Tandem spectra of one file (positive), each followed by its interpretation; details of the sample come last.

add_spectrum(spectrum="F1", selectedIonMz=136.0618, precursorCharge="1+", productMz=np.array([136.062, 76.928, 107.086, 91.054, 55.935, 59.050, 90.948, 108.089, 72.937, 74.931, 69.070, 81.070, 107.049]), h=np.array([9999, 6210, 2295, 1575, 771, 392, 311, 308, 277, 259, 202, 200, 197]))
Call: Best ion formula, uncertain: C5H6N5+. This scan alone may not settle the call. It comes off at 0.8 min.

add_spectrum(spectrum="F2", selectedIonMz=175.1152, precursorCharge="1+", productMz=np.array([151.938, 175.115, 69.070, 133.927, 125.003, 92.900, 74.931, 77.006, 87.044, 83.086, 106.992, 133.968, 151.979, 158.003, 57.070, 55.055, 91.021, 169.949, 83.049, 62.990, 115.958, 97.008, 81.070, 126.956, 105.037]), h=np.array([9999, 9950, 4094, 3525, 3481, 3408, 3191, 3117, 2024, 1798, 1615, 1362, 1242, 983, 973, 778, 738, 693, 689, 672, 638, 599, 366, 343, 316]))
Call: Best ion formula, uncertain: C9H19OS+. Much of the strong signal is not assigned to this ion. It comes off at 0.8 min.

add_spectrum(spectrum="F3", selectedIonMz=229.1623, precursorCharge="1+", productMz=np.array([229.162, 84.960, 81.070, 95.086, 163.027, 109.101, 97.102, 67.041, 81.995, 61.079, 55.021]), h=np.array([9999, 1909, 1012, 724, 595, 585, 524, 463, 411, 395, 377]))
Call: Best ion formula, uncertain: C13H25OS+. This scan alone may not settle the call. It comes off at 0.8 min.

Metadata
Source given for the study: environmental samples
Instrument: Q Exactive
Study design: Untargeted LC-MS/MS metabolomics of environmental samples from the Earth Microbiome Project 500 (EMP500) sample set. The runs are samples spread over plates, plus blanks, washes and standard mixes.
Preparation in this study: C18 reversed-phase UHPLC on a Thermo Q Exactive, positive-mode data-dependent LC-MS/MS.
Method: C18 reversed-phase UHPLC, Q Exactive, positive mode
Dataset: EMP 500 Metabolomics
MassIVE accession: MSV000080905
